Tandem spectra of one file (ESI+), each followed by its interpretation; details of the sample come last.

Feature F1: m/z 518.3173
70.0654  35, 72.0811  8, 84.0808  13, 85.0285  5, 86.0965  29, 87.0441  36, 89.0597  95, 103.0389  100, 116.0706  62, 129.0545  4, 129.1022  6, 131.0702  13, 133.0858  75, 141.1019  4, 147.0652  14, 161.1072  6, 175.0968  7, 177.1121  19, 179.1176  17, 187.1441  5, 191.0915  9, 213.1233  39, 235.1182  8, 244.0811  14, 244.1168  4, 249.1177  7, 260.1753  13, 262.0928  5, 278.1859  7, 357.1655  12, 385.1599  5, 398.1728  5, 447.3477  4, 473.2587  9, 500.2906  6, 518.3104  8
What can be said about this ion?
Tentative composition C22H48NO12+. This scan alone may not settle the call. Retention 2.7 min.
Peaks: 85.0285 C4H5O2+; 87.0441 C4H7O2+; 89.0597 C4H9O2+; 103.0389 C4H7O3+; 129.0545 C6H9O3+; 131.0702 C6H11O3+; 147.0652 C6H11O4+; 175.0968 C8H15O4+; 177.1121 C8H17O4+; 191.0915 C8H15O5+; 235.1182 C10H19O6+; 244.0811 C10H14NO6+; 244.1168 C11H18NO5+; 262.0928 C10H16NO7+; 473.2587 C20H41O12+ loss of C2H7N

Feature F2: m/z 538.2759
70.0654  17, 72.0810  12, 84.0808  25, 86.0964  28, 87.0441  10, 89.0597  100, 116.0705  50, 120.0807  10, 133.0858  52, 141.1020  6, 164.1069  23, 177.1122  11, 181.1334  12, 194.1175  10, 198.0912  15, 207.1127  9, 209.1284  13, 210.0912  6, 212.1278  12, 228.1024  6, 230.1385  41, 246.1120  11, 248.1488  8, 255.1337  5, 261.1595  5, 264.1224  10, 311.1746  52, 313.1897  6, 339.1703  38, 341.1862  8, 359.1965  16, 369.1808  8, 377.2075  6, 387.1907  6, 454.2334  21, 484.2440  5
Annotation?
Likely formula C26H39N3O9 ([M+H]+, ion C26H40N3O9+). Retention 2.7 min.
Peaks: 70.0654 C4H8N+; 72.0810 C4H10N+; 84.0808 C5H10N+; 86.0964 C5H12N+; 87.0441 C4H7O2+; 89.0597 C4H9O2+; 116.0705 C5H10NO2+; 120.0807 C8H10N+; 141.1020 C7H13N2O+; 164.1069 C10H14NO+; 177.1122 C8H17O4+; 181.1334 C10H17N2O+; 194.1175 C11H16NO2+; 198.0912 C13H12NO+; 207.1127 C11H15N2O2+; 209.1284 C11H17N2O2+; 210.0912 C14H12NO+; 212.1278 C11H18NO3+; 228.1024 C14H14NO2+; 230.1385 C11H20NO4+; 246.1120 C14H16NO3+; 248.1488 C11H22NO5+; 255.1337 C12H19N2O4+; 261.1595 C15H21N2O2+; 264.1224 C14H18NO4+; 311.1746 C19H23N2O2+; 313.1897 C19H25N2O2+; 341.1862 C20H25N2O3+; 359.1965 C20H27N2O4+; 377.2075 C20H29N2O5+; 387.1907 C21H27N2O5+; 454.2334 C25H32N3O5+ loss of CH8O4; 484.2440 C26H34N3O6+ loss of 3 H2O
Structure candidates for C26H39N3O9 [M+H]+, most likely first: CC(C)CC(NCC(=O)C(O)C(O)C(O)CO)C(=O)NC(Cc1ccccc1)C(=O)N1CCCC1C(=O)O (in silico): 0.10; other: 0.90

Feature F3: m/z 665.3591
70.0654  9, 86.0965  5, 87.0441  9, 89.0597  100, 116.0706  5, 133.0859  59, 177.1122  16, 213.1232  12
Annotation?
Tentative composition C28H57O17+. Retention 2.7 min.
Peaks: 87.0441 C4H7O2+; 89.0597 C4H9O2+; 177.1122 C8H17O4+

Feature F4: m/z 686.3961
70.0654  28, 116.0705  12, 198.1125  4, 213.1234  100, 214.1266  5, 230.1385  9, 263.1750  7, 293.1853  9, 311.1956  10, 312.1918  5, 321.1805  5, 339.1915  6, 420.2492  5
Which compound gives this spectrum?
Low-mass fragments fit 116.0705 C5H10NO2+, 70.0654 C4H8N+. Possible markers: 70.0654 (proline immonium). Retention 2.7 min.

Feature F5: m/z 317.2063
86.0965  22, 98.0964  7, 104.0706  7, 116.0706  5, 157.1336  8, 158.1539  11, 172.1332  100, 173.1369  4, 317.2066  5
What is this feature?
Likely formula C15H28N2O5 ([M+H]+, ion C15H29N2O5+). Retention 2.7 min.
Peaks: 86.0965 C5H12N+; 98.0964 C6H12N+; 104.0706 C4H10NO2+; 116.0706 C5H10NO2+; 157.1336 C8H17N2O+; 158.1539 C9H20NO+; 172.1332 C9H18NO2+; 317.2066 precursor

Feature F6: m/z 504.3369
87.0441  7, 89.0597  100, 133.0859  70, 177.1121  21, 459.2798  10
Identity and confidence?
[M+NH4]+ of C22H46O11; best candidate, uncertain: CCOCCOCCOCCOCCOCCOCCOCCOCCOCCOCCO. Likely class: Organooxygen compounds. Retention 2.7 min.
Peaks: 87.0441 C4H7O2+; 89.0597 C4H9O2+; 177.1121 C8H17O4+; 459.2798 C20H43O11+ loss of C2H7N
Structure candidates for C22H46O11 [M+NH4]+, most likely first: CCOCCOCCOCCOCCOCCOCCOCCOCCOCCOCCO: 0.64; OCCOCCOCCOCCOCCCCOCCOCCOCCOCCOCCO: 0.03; other: 0.33

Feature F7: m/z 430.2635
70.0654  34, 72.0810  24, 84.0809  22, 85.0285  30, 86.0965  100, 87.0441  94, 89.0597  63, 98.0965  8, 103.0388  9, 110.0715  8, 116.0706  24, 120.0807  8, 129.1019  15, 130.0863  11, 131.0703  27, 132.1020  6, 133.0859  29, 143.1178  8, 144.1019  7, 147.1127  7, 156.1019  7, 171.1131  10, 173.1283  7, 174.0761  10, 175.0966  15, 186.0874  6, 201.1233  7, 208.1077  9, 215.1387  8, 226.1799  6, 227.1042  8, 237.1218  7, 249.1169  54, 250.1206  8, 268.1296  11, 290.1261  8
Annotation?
Tentative composition C18H40NO10+. This scan alone may not settle the call. Retention 2.7 min.
Peaks: 85.0285 C4H5O2+; 87.0441 C4H7O2+; 89.0597 C4H9O2+; 103.0388 C4H7O3+; 131.0703 C6H11O3+; 156.1019 C8H14NO2+; 174.0761 C7H12NO4+; 175.0966 C8H15O4+; 226.1799 C13H24NO2+

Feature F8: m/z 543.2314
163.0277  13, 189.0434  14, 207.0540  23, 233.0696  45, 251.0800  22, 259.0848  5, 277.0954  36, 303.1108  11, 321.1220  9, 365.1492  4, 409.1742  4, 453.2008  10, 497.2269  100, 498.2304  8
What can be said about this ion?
Tentative composition C26H36N2NaO9+. This ion alone may not settle the call. Retention 2.7 min.
Peaks: 251.0800 C13H12N2NaO2+; 259.0848 C15H12N2NaO+; 277.0954 C15H14N2NaO2+; 303.1108 C17H16N2NaO2+; 321.1220 C17H18N2NaO3+; 497.2269 C25H34N2NaO7+ loss of CH2O2

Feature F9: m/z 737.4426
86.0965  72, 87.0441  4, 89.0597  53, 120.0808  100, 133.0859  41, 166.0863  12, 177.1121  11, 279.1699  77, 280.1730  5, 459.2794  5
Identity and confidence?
Candidate ion formulas, none certain: C35H65N2O14+ (92% of fragment height). Low-mass fragments fit 120.0808 C8H10N+, 89.0597 C4H9O2+, 86.0965 C5H12N+. Possible markers: 120.0808 (phenylalanine immonium), 89.0597 (polyethylene glycol unit), 86.0965 (leucine or isoleucine immonium). Retention 2.8 min.

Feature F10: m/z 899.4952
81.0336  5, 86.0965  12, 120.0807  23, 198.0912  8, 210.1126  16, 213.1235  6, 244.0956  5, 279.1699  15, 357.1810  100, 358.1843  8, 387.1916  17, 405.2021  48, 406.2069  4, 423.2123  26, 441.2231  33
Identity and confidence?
Low-mass fragments fit 120.0807 C8H10N+, 86.0965 C5H12N+, 81.0336 C5H5O+. Possible markers: 120.0807 (phenylalanine immonium). Retention 2.8 min.

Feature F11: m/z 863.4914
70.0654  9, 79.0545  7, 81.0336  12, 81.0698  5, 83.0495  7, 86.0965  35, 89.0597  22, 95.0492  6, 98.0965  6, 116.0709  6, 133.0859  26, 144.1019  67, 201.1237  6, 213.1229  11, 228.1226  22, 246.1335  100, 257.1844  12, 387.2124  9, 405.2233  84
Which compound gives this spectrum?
Low-mass fragments fit 144.1019 C7H14NO2+, 116.0709 C5H10NO2+, 98.0965 C6H12N+, 95.0492 C6H7O+, 89.0597 C4H9O2+, 86.0965 C5H12N+, 83.0495 C5H7O+, 81.0698 C6H9+, 81.0336 C5H5O+, 79.0545 C6H7+, 70.0654 C4H8N+. Possible markers: 89.0597 (polyethylene glycol unit), 86.0965 (leucine or isoleucine immonium). Retention 2.8 min.

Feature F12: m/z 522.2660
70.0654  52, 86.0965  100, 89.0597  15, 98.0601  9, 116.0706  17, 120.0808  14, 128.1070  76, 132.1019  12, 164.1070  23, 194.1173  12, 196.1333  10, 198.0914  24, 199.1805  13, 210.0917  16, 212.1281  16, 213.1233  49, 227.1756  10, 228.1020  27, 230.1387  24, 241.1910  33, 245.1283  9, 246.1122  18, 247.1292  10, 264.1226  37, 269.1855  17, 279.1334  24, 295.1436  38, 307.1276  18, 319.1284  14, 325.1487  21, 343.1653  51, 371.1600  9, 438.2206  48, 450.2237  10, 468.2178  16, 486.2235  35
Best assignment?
Likely formula C22H39N3O11 ([M+H]+, ion C22H40N3O11+). This scan alone may not settle the call. Retention 2.8 min.
Peaks: 70.0654 C4H8N+; 86.0965 C5H12N+; 89.0597 C4H9O2+; 98.0601 C5H8NO+; 116.0706 C5H10NO2+; 120.0808 C8H10N+; 128.1070 C7H14NO+; 132.1019 C6H14NO2+; 164.1070 C10H14NO+; 194.1173 C11H16NO2+; 196.1333 C11H18NO2+; 198.0914 C13H12NO+; 199.1805 C11H23N2O+; 210.0917 C14H12NO+; 212.1281 C11H18NO3+; 213.1233 C10H17N2O3+; 227.1756 C12H23N2O2+; 228.1020 C14H14NO2+; 230.1387 C11H20NO4+; 241.1910 C13H25N2O2+; 245.1283 C14H17N2O2+; 246.1122 C14H16NO3+; 247.1292 C10H19N2O5+; 264.1226 C14H18NO4+; 269.1855 C14H25N2O3+; 279.1334 C14H19N2O4+; 325.1487 C13H25O9+; 343.1653 C19H23N2O4+; 450.2237 C22H32N3O7+ loss of H8O4; 468.2178 C18H34N3O11+ loss of C4H6

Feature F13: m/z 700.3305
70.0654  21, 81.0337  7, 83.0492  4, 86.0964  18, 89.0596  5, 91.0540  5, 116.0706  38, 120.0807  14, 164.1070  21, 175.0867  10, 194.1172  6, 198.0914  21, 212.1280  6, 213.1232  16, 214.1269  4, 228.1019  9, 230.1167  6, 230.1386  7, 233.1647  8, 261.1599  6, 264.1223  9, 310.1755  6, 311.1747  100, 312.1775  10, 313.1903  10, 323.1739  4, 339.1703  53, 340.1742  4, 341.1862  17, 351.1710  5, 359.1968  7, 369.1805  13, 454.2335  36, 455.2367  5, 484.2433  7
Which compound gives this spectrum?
Low-mass fragments fit 164.1070 C10H14NO+, 120.0807 C8H10N+, 116.0706 C5H10NO2+, 89.0596 C4H9O2+, 86.0964 C5H12N+, 81.0337 C5H5O+, 70.0654 C4H8N+. Possible markers: 86.0964 (leucine or isoleucine immonium), 70.0654 (proline immonium). Retention 2.8 min.

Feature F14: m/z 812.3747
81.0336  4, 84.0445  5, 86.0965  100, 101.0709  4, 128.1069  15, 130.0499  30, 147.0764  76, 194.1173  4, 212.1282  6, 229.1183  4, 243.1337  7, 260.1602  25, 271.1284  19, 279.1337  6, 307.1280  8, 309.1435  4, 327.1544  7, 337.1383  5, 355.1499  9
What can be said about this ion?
Low-mass fragments fit 147.0764 C5H11N2O3+, 130.0499 C5H8NO3+, 128.1069 C7H14NO+, 86.0965 C5H12N+, 84.0445 C4H6NO+. Possible markers: 86.0965 (leucine or isoleucine immonium). Retention 2.8 min.

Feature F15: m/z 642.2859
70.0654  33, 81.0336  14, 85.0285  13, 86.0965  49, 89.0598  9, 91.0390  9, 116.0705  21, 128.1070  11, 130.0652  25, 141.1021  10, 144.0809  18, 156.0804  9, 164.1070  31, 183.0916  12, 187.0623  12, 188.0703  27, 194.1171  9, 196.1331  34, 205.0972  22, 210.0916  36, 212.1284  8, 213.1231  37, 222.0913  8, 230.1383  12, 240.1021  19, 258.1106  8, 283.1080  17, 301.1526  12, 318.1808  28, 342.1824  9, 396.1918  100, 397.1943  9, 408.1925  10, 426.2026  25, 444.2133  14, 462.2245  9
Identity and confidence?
Neutral losses: C12H20O10 to 318.1808. Low-mass fragments fit 164.1070 C10H14NO+, 156.0804 C11H10N+, 144.0809 C10H10N+, 141.1021 C7H13N2O+, 130.0652 C9H8N+, 128.1070 C7H14NO+, 116.0705 C5H10NO2+, 91.0390 C3H7O3+, 89.0598 C4H9O2+, 86.0965 C5H12N+, 85.0285 C4H5O2+, 81.0336 C5H5O+, 70.0654 C4H8N+. Possible markers: 130.0652 (indole methylene), 86.0965 (leucine or isoleucine immonium), 70.0654 (proline immonium). Retention 2.8 min.

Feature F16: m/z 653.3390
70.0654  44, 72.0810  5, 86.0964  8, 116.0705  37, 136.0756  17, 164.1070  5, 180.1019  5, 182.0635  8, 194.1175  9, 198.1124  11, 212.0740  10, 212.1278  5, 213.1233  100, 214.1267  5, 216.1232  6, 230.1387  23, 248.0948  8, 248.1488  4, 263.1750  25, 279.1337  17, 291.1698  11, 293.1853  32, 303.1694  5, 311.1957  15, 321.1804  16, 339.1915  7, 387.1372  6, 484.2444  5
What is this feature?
Low-mass fragments fit 136.0756 C8H10NO+, 116.0705 C5H10NO2+, 86.0964 C5H12N+, 72.0810 C4H10N+, 70.0654 C4H8N+. Possible markers: 136.0756 (tyrosine immonium), 70.0654 (proline immonium). Retention 2.8 min.

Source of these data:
Organism or sample type: Homo sapiens
Instrument: Q Exactive
Study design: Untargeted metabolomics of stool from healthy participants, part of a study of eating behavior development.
Sample metadata: extract: ethanol-water (9:1); clinical group: healthy; material: stool; method: C18 RP-UHPLC, Q Exactive, positive mode
Study: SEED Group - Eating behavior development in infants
